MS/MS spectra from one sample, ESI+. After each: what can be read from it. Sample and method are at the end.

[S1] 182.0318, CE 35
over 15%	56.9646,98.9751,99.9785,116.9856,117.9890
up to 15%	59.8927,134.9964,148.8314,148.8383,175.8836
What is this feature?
Likely inorganic or metal-containing ion. RT 15.0 min.

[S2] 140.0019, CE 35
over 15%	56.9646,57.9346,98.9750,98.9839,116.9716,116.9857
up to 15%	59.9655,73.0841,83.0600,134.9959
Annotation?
Likely inorganic or metal-containing ion. RT 15.0 min.

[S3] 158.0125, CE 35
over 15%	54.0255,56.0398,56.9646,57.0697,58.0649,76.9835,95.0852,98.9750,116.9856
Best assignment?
Likely inorganic or metal-containing ion. This scan alone may not settle the call. RT 15.0 min.

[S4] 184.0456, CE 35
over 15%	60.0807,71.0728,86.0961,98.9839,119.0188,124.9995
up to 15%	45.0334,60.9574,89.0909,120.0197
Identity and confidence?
Unknown. RT 15.0 min.

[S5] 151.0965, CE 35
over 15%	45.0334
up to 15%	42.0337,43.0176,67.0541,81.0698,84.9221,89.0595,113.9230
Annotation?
Tentatively Triethylene glycol, OCCOCCOCCO (C6H14O4, [M+H]+). Class: Organooxygen compounds. RT 15.0 min.
Peaks:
- 45.0334 C2H5O+ (loss of C4H10O3)
- 89.0595 C4H9O2+ (loss of C2H6O2)
Structure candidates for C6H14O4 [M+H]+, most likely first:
- Triethylene glycol, OCCOCCOCCO (0.56)
- not listed (0.44)

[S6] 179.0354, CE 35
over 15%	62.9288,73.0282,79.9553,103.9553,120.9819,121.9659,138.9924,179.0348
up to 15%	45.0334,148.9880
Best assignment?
Fragments with one fitting formula: 73.0282 C3H5O2+, 45.0334 C2H5O+. RT 15.0 min.

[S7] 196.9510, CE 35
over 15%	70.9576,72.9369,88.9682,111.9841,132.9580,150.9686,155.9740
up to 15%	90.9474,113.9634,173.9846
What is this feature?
Likely inorganic or metal-containing ion. The spectrum may be mixed. RT 15.0 min.

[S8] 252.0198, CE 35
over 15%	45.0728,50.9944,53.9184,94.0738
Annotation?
Likely inorganic or metal-containing ion. This scan alone may not settle the call. RT 15.0 min.

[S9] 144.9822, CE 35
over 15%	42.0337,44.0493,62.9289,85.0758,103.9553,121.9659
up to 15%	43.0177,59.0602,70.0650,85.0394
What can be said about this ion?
Likely inorganic or metal-containing ion. This scan alone may not settle the call. RT 15.0 min.

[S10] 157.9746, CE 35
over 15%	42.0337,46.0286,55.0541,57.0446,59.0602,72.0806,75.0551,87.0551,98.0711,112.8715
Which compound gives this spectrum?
Likely inorganic or metal-containing ion. This scan alone may not settle the call. The spectrum may be mixed. RT 15.0 min.

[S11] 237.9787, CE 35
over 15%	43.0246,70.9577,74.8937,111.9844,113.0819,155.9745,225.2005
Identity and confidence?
Likely inorganic or metal-containing ion. The spectrum may be mixed. RT 15.0 min.

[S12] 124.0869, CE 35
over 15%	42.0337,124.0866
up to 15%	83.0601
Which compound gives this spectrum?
Likely formula C6H9N3 ([M+H]+, ion C6H10N3+). RT 15.0 min.
Peaks:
- 42.0337 C2H4N+ (loss of C4H6N2)
- 124.0866 C6H10N3+ (precursor)
Structure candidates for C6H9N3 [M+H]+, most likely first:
- 3,3'-Iminobispropanenitrile, N#CCCNCCC#N (0.30)
- 2-amino-4,6-dimethylpyrimidine, Cc1cc(C)nc(N)n1 (0.10)
- 2,5-dimethylpyrimidin-4-amine, Cc1ncc(C)c(N)n1 (0.08)
- not listed (0.52)

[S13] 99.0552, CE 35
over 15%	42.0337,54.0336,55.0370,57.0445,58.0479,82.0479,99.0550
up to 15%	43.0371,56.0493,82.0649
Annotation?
Likely formula C4H6N2O ([M+H]+, ion C4H7N2O+). The spectrum may be mixed. RT 15.0 min.
Peaks:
- 42.0337 C2H4N+ (loss of C2H3NO)
- 54.0336 C3H4N+ (loss of CH3NO)
- 56.0493 C3H6N+ (loss of HNCO)
- 57.0445 C2H5N2+ (loss of C2H2O)
- 99.0550 C4H7N2O+ (precursor)

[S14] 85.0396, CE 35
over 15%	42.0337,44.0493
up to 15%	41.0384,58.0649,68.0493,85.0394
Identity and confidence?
Likely formula C3H4N2O ([M+H]+, ion C3H5N2O+). The spectrum may be mixed. RT 15.1 min.
Peaks:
- 42.0337 C2H4N+ (loss of HNCO)
- 85.0394 C3H5N2O+ (precursor)
Structure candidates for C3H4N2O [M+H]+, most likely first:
- 2-methyl-1,3,4-oxadiazole, Cc1nnco1 (0.10)
- not listed (0.90)

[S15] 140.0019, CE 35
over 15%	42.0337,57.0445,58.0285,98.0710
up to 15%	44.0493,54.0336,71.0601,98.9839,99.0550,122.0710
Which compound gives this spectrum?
Likely inorganic or metal-containing ion. This scan alone may not settle the call. The spectrum may be mixed. RT 15.1 min.

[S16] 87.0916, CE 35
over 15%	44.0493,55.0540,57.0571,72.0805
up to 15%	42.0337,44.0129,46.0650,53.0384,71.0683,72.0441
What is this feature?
Ion formula C4H11N2+; adduct and structure open. RT 15.1 min.

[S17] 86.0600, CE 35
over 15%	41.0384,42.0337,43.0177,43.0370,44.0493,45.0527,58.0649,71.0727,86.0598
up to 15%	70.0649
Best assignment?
Likely formula C4H7NO ([M+H]+, ion C4H8NO+). The spectrum may be mixed. RT 15.1 min.
Peaks:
- 41.0384 C3H5+ (loss of CH3NO)
- 42.0337 C2H4N+ (loss of C2H4O)
- 43.0177 C2H3O+ (loss of C2H5N)
- 44.0493 C2H6N+ (loss of C2H2O)
- 58.0649 C3H8N+ (loss of CO)
- 86.0598 C4H8NO+ (precursor)

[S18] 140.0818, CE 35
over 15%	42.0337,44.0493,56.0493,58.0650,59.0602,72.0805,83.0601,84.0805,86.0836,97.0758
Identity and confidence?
Best ion formula, uncertain: C6H10N3O+. RT 15.1 min.
Peaks:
- 42.0337 C2H4N+ (loss of C4H6N2O)
- 44.0493 C2H6N+ (loss of C4H4N2O)
- 56.0493 C3H6N+ (loss of C3H4N2O)
- 58.0650 C3H8N+ (loss of C3H2N2O)
- 59.0602 C2H7N2+ (loss of C4H3NO)
- 72.0805 C4H10N+ (loss of C2N2O)
- 83.0601 C4H7N2+ (loss of C2H3NO)
- 84.0805 C5H10N+ (loss of CN2O)
- 97.0758 C5H9N2+ (loss of HNCO)

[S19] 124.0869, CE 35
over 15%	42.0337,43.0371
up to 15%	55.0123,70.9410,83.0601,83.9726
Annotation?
Tentatively 3,3'-Iminobispropanenitrile, N#CCCNCCC#N (C6H9N3, [M+H]+). Class: Organonitrogen compounds. RT 15.1 min.
Peaks:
- 42.0337 C2H4N+ (loss of C4H6N2)
Structure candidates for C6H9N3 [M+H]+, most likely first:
- 3,3'-Iminobispropanenitrile, N#CCCNCCC#N (0.62)
- 2-amino-4,6-dimethylpyrimidine, Cc1cc(C)nc(N)n1 (0.10)
- 2,5-dimethylpyrimidin-4-amine, Cc1ncc(C)c(N)n1 (0.03)
- not listed (0.25)

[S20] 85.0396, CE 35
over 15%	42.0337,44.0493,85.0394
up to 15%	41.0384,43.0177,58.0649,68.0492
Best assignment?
Likely formula C3H4N2O ([M+H]+, ion C3H5N2O+). The spectrum may be mixed. RT 15.1 min.
Peaks:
- 42.0337 C2H4N+ (loss of HNCO)
- 85.0394 C3H5N2O+ (precursor)
Structure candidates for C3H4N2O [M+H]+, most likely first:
- 2-methyl-1,3,4-oxadiazole, Cc1nnco1 (0.10)
- not listed (0.90)

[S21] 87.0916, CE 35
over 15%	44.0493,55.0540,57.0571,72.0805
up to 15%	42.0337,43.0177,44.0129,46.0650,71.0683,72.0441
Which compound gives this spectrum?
Ion formula C4H11N2+; adduct and structure open. RT 15.2 min.

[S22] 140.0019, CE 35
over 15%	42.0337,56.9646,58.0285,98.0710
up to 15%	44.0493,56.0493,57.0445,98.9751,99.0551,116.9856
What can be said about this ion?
Likely inorganic or metal-containing ion. This scan alone may not settle the call. The spectrum may be mixed. RT 15.2 min.

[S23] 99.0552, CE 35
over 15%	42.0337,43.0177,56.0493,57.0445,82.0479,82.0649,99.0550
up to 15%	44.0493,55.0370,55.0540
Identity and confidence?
Likely formula C4H6N2O ([M+H]+, ion C4H7N2O+). The spectrum may be mixed. RT 15.2 min.
Peaks:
- 42.0337 C2H4N+ (loss of C2H3NO)
- 43.0177 C2H3O+ (loss of C2H4N2)
- 44.0493 C2H6N+ (loss of C2HNO)
- 56.0493 C3H6N+ (loss of HNCO)
- 57.0445 C2H5N2+ (loss of C2H2O)
- 99.0550 C4H7N2O+ (precursor)

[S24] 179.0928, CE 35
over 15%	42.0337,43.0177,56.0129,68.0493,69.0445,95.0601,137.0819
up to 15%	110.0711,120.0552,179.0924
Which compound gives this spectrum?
Likely formula C8H10N4O ([M+H]+, ion C8H11N4O+). RT 15.2 min.
Peaks:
- 42.0337 C2H4N+ (loss of C6H7N3O)
- 43.0177 C2H3O+ (loss of C6H8N4)
- 56.0129 C2H2NO+ (loss of C6H9N3)
- 68.0493 C4H6N+ (loss of C4H5N3O)
- 69.0445 C3H5N2+ (loss of C5H6N2O)
- 95.0601 C5H7N2+ (loss of C3H4N2O)
- 110.0711 C5H8N3+ (loss of C3H3NO)
- 120.0552 C6H6N3+ (loss of C2H5NO)
- 137.0819 C6H9N4+ (loss of C2H2O)
- 179.0924 C8H11N4O+ (precursor)

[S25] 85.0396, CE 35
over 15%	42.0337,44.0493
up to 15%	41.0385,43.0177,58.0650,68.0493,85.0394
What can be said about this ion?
Likely formula C3H4N2O ([M+H]+, ion C3H5N2O+). The spectrum may be mixed. RT 15.2 min.
Peaks:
- 42.0337 C2H4N+ (loss of HNCO)
- 85.0394 C3H5N2O+ (precursor)
Structure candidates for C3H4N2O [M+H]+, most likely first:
- 2-methyl-1,3,4-oxadiazole, Cc1nnco1 (0.10)
- not listed (0.90)

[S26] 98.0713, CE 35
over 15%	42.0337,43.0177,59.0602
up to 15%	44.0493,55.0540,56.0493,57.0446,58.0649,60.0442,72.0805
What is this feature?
Best ion formula, uncertain: C4H8N3+. RT 15.2 min.
Peaks:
- 42.0337 C2H4N+ (loss of C2H4N2)
- 44.0493 C2H6N+ (loss of C2H2N2)
- 56.0493 C3H6N+ (loss of CH2N2)
- 57.0446 C2H5N2+ (loss of C2H3N)
- 58.0649 C3H8N+ (loss of CN2)
- 59.0602 C2H7N2+ (loss of C2HN)

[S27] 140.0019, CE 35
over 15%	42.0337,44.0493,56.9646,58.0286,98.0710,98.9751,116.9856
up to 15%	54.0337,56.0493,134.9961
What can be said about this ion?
Likely inorganic or metal-containing ion. This scan alone may not settle the call. The spectrum may be mixed. RT 15.3 min.

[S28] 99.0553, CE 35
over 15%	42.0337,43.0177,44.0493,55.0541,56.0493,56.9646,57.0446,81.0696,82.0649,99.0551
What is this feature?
Likely formula C4H6N2O ([M+H]+, ion C4H7N2O+). RT 15.3 min.
Peaks:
- 42.0337 C2H4N+ (loss of C2H3NO)
- 43.0177 C2H3O+ (loss of C2H4N2)
- 44.0493 C2H6N+ (loss of C2HNO)
- 56.0493 C3H6N+ (loss of HNCO)
- 57.0446 C2H5N2+ (loss of C2H2O)
- 99.0551 C4H7N2O+ (precursor)

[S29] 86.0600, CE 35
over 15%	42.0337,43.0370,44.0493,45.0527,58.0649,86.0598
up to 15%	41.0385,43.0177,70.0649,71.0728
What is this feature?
Likely formula C4H7NO ([M+H]+, ion C4H8NO+). The spectrum may be mixed. RT 15.3 min.
Peaks:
- 41.0385 C3H5+ (loss of CH3NO)
- 42.0337 C2H4N+ (loss of C2H4O)
- 43.0177 C2H3O+ (loss of C2H5N)
- 44.0493 C2H6N+ (loss of C2H2O)
- 58.0649 C3H8N+ (loss of CO)
- 86.0598 C4H8NO+ (precursor)

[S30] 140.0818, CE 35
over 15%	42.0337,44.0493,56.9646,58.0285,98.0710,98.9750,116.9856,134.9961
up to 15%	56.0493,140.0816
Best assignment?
Likely formula C6H9N3O ([M+H]+, ion C6H10N3O+). Some main peaks are unassigned, so the spectrum may be mixed. The spectrum may be mixed. RT 15.3 min.

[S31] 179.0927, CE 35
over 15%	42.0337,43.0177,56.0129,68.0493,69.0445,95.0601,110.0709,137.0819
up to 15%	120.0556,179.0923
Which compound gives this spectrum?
Likely formula C8H10N4O ([M+H]+, ion C8H11N4O+). RT 15.3 min.
Peaks:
- 42.0337 C2H4N+ (loss of C6H7N3O)
- 43.0177 C2H3O+ (loss of C6H8N4)
- 56.0129 C2H2NO+ (loss of C6H9N3)
- 68.0493 C4H6N+ (loss of C4H5N3O)
- 69.0445 C3H5N2+ (loss of C5H6N2O)
- 95.0601 C5H7N2+ (loss of C3H4N2O)
- 110.0709 C5H8N3+ (loss of C3H3NO)
- 120.0556 C6H6N3+ (loss of C2H5NO)
- 137.0819 C6H9N4+ (loss of C2H2O)
- 179.0923 C8H11N4O+ (precursor)

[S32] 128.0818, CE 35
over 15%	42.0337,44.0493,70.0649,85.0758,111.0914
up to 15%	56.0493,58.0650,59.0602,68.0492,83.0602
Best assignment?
Best ion formula, uncertain: C5H10N3O+. The spectrum may be mixed. RT 15.3 min.
Peaks:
- 42.0337 C2H4N+ (loss of C3H6N2O)
- 44.0493 C2H6N+ (loss of C3H4N2O)
- 56.0493 C3H6N+ (loss of C2H4N2O)
- 58.0650 C3H8N+ (loss of C2H2N2O)
- 59.0602 C2H7N2+ (loss of C3H3NO)
- 68.0492 C4H6N+ (loss of CH4N2O)
- 70.0649 C4H8N+ (loss of CH2N2O)
- 83.0602 C4H7N2+ (loss of CH3NO)
- 85.0758 C4H9N2+ (loss of HNCO)

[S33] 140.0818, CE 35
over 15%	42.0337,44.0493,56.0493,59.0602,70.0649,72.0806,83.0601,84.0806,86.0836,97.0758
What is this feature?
Best ion formula, uncertain: C6H10N3O+. The spectrum may be mixed. RT 15.3 min.
Peaks:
- 42.0337 C2H4N+ (loss of C4H6N2O)
- 44.0493 C2H6N+ (loss of C4H4N2O)
- 56.0493 C3H6N+ (loss of C3H4N2O)
- 59.0602 C2H7N2+ (loss of C4H3NO)
- 70.0649 C4H8N+ (loss of C2H2N2O)
- 72.0806 C4H10N+ (loss of C2N2O)
- 83.0601 C4H7N2+ (loss of C2H3NO)
- 84.0806 C5H10N+ (loss of CN2O)
- 97.0758 C5H9N2+ (loss of HNCO)

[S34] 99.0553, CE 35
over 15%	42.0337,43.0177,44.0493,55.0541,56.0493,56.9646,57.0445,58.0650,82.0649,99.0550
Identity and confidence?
Likely formula C4H6N2O ([M+H]+, ion C4H7N2O+). The spectrum may be mixed. RT 15.3 min.
Peaks:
- 42.0337 C2H4N+ (loss of C2H3NO)
- 43.0177 C2H3O+ (loss of C2H4N2)
- 44.0493 C2H6N+ (loss of C2HNO)
- 56.0493 C3H6N+ (loss of HNCO)
- 57.0445 C2H5N2+ (loss of C2H2O)
- 99.0550 C4H7N2O+ (precursor)

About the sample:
Organism or sample type: Homo sapiens
Acquired on: Thermo Orbitrap Fusion Lumos Tribrid
Study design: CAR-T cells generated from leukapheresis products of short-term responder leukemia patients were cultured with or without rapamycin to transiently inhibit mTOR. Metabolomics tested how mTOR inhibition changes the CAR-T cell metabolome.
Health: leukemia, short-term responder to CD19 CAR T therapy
Method: HILIC positive mode
Material: CAR-T cells
Treatment: rapamycin (mTOR inhibitor)
Sample metadata: outcome: Short term responders
Study: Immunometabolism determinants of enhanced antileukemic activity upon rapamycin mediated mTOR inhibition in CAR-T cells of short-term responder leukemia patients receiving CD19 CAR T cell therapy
